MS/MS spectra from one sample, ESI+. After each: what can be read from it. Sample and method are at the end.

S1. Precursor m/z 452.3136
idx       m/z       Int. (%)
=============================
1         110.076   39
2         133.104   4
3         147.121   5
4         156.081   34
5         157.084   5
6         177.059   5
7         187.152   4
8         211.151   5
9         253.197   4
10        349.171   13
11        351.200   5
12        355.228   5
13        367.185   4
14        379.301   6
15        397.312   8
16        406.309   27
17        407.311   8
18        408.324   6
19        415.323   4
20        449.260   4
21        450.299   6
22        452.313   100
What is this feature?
Losses from the precursor: CO2 to 408.324, CH2O2 to 406.309. Ion formula probably C24H42N3O5+. Elutes at 4.6 min.

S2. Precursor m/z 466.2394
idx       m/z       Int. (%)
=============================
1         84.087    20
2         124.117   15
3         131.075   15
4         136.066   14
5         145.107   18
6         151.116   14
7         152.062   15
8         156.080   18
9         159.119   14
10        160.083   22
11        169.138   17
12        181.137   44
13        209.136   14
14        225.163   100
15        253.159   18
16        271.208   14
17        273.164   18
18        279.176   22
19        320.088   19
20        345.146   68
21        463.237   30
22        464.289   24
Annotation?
Ion C23H36N3O5S+, likely [M+H]+ of C23H35N3O5S; structure open. A better scan would help confirm this. Estimated probability 0.83. Elutes at 4.6 min.

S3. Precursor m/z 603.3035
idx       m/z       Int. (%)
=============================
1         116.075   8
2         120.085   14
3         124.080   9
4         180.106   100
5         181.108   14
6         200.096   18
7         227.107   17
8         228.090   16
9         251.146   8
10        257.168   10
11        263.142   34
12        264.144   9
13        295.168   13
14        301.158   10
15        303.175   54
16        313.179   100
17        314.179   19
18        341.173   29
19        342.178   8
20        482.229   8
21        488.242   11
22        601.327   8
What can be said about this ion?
Ion formula probably C30H43N4O9+. Estimated probability 0.53. Elutes at 4.6 min.

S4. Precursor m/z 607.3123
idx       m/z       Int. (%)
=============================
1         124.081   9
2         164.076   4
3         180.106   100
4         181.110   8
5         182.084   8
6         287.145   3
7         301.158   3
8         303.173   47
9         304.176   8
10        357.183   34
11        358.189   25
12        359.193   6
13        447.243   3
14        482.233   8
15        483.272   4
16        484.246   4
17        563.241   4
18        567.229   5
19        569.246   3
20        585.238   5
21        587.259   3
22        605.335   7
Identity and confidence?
Ion C33H43N4O7+, likely [M+H]+ of C33H42N4O7; structure open. Likely class: Tetrapyrroles and derivatives. A better scan would help confirm this. Estimated probability 0.82. Elutes at 4.7 min.

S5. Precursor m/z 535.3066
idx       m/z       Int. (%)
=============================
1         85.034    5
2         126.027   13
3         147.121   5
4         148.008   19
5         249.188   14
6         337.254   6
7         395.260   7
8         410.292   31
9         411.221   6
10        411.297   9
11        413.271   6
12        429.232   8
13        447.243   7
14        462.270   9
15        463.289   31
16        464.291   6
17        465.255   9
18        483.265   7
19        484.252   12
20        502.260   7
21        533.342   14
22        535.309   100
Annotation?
Ion C25H47N2O8S+, likely [M+H]+ of C25H46N2O8S; structure open. A better scan would help confirm this. Estimated probability 0.74. Elutes at 4.6 min.
Chance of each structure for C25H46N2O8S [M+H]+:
C[N+](C)(C)CC(CC(=O)[O-])OC(=O)CCCCCCCC=CCCCCCC(=O)NCCS(=O)(=O)O (in silico): 0.16
something else: 0.84

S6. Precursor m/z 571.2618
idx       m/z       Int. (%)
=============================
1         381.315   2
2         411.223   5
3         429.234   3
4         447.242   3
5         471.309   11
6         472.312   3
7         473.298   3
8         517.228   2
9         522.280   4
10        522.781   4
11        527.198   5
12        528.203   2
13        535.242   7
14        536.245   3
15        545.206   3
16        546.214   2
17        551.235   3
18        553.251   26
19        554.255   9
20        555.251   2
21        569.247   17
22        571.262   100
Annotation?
Losses from the precursor: H2O to 553.251, 2 H2O to 535.242. Elutes at 4.9 min.

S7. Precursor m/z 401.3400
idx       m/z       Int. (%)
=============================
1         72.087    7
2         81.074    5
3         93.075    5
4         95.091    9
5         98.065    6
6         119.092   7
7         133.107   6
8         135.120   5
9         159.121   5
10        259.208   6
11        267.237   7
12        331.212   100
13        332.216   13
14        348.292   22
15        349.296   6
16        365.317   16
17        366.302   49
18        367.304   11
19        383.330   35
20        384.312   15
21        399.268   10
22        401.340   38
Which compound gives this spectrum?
Losses from the precursor: NH3 to 384.312, H2O to 383.330, H2O + NH3 to 366.302, 2 H2O to 365.317. Ion C22H45N2O4+, likely [M+H]+ of C22H44N2O4; structure open. Estimated probability 0.91. Elutes at 4.7 min.

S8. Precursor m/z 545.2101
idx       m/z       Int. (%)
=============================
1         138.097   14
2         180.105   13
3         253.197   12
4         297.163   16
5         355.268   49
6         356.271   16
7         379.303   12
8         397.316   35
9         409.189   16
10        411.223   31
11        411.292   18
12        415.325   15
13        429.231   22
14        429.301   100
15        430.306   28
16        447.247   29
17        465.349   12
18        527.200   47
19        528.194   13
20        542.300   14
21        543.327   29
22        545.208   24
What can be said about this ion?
Losses from the precursor: H2O to 527.200. Elutes at 4.8 min.

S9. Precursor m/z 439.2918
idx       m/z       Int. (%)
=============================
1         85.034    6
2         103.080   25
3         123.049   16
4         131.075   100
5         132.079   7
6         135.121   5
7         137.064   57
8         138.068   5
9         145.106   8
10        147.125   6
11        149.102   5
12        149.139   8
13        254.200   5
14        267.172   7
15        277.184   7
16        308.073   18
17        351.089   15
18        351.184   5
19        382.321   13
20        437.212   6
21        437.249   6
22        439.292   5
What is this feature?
By mass alone: 149.139 C5H17N4O+, 147.125 C5H15N4O+. Elutes at 4.8 min.

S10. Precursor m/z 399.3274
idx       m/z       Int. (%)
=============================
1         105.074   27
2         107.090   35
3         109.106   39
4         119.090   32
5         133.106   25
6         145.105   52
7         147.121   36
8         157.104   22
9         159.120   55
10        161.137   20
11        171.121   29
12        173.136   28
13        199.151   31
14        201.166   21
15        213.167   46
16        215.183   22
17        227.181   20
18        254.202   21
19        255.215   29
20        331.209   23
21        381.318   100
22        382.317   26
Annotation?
Losses from the precursor: H2O to 381.318. The ion is C27H43O2+. A better scan would help confirm this. Much of the strong signal is not assigned to this ion. Elutes at 4.9 min.

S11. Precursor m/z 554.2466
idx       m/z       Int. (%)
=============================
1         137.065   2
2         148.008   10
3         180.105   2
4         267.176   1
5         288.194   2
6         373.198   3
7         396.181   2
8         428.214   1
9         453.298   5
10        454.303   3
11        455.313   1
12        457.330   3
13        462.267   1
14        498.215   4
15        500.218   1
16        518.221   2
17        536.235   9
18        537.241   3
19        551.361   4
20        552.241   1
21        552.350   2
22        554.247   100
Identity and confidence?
Losses from the precursor: H2O to 536.235, 3 H2O to 500.218. Tentative formulas, best first: C22H45NNaO9S2+, score 0.22. Elutes at 4.6 min.

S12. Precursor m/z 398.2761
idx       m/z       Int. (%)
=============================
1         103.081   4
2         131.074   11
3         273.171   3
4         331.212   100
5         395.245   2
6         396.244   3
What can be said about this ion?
Ion C18H40NO8+, likely [M+NH4]+ of C18H36O8; structure open. This ion alone may not settle the call. Estimated probability 0.79. Elutes at 4.5 min.

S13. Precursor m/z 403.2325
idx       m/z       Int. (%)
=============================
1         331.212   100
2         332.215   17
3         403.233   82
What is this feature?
Ion C18H36NaO8+, likely [M+Na]+ of C18H36O8; structure open. Estimated probability 0.85. Elutes at 4.4 min.
Chance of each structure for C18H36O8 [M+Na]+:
CC(O)COC(C)COC(C)COC(C)COC(C)COCCC(=O)O: 0.30
CCC(C)COCCOCCOCCOCCOCCOCCC(=O)O: 0.12
CC(O)COC(C)COC(C)COC(C)COC(C)COC(C)C(=O)O (in silico): 0.03
something else: 0.55

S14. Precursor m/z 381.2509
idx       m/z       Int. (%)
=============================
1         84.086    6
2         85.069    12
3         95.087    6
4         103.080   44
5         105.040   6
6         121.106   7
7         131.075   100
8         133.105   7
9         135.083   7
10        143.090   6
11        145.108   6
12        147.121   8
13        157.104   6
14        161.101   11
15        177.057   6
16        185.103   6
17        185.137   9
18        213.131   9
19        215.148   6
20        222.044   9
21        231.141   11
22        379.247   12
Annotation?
Ion formula probably C18H37O8+. This ion alone may not settle the call. Much of the strong signal is not assigned to this ion. Elutes at 4.5 min.

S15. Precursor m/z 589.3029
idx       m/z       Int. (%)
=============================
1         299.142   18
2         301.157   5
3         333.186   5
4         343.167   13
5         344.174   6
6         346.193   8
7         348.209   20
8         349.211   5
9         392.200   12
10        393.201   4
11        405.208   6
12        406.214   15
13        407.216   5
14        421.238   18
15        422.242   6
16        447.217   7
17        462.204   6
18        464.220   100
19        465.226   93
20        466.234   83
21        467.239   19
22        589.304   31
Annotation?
Peaks explained: 466.234 C26H32N3O5+, 465.226 C28H33O6+, 447.217 C28H31O5+, 406.214 C24H28N3O3+, 348.209 C22H26N3O+, 346.193 C22H24N3O+. Ion C33H41N4O6+, likely [M+H]+ of C33H40N4O6; structure open. Likely class: Tetrapyrroles and derivatives. Estimated probability 0.87. Elutes at 4.8 min.
Chance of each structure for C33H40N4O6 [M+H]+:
CC=C1C(=CC2=NC(=Cc3[nH]c(CC4NC(=O)C(CC)=C4C)c(C)c3CCC(=O)O)C(CCC(=O)O)=C2C)NC(=O)C1C (in silico): 0.13
something else: 0.87

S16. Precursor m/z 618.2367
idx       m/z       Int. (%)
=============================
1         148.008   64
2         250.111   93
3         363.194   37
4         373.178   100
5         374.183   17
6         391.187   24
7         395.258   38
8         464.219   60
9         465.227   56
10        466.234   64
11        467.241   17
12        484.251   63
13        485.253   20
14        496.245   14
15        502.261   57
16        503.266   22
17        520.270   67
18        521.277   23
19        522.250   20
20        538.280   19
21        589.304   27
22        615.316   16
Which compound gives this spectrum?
Ion formula probably C26H45NNaO10S2+. A better scan would help confirm this. Estimated probability 0.82. Elutes at 4.5 min.

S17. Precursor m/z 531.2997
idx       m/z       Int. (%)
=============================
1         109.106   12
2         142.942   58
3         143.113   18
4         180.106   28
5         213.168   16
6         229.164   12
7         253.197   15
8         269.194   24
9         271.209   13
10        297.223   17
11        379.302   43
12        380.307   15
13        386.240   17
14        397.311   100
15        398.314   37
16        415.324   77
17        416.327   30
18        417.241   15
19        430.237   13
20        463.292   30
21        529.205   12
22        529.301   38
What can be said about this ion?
Ion formula probably C27H47O8S+. Likely class: Steroids and steroid derivatives. Estimated probability 0.69. Elutes at 4.7 min.

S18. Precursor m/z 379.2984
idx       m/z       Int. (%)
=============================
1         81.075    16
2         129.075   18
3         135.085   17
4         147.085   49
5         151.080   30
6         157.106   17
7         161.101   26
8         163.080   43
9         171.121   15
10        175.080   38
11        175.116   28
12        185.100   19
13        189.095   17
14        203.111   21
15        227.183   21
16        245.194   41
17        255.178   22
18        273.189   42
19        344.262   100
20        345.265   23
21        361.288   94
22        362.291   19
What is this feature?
Losses from the precursor: H2O to 361.288, H2O + NH3 to 344.262. Ion formula probably C22H39N2O3+. Much of the strong signal is not assigned to this ion. Elutes at 5.1 min.

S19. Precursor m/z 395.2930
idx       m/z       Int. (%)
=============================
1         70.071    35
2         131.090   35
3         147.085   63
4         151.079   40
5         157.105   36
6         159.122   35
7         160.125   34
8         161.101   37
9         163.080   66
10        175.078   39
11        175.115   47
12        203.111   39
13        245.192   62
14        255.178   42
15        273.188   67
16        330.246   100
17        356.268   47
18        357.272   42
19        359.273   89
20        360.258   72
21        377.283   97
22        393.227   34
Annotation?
Losses from the precursor: H2O to 377.283, H2O + NH3 to 360.258, 2 H2O to 359.273. The ion is C22H39N2O4+. A better scan would help confirm this. Much of the strong signal is not assigned to this ion. Elutes at 5.0 min.

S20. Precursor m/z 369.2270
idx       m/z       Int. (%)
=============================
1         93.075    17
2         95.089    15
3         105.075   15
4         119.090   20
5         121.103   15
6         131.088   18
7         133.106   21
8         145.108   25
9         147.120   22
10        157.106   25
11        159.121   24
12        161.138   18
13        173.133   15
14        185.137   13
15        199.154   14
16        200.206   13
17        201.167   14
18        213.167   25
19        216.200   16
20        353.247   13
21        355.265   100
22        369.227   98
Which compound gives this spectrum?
The ion is C18H34NaO6+. This ion alone may not settle the call. Much of the strong signal is not assigned to this ion. Elutes at 4.8 min.

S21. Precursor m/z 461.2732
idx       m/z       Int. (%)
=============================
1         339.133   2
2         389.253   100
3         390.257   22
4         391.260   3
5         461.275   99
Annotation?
Ion C21H42NaO9+, likely [M+Na]+ of C21H42O9; structure open. Estimated probability 0.78. Elutes at 4.8 min.
Chance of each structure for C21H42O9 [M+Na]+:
CC(O)COC(C)COC(C)COC(C)COC(C)COC(C)COCCC(=O)O: 0.24
CC(O)COC(C)COC(C)COC(C)COC(C)COC(C)COC(C)C(=O)O (in silico): 0.11
something else: 0.65

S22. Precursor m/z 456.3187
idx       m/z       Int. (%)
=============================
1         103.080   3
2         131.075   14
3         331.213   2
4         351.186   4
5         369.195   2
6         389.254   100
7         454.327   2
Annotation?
Ion C21H46NO9+, likely [M+NH4]+ of C21H42O9; structure open. A better scan would help confirm this. Estimated probability 0.73. Elutes at 4.8 min.

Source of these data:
Species: Mus musculus
Instrument: impact
Sample: extract: 50% methanol; treatment: Trypanosoma cruzi infection (CL+Luc); infection phase: post; time: day 90 post-infection; health: Chagas disease (infected); material: feces; method: LC-MS C18 positive ESI, maXis Impact; latitude and longitude as deposited: 32.84 N, 117.26 W
Keywords: Chagas, fecal, Trypanosoma cruzi
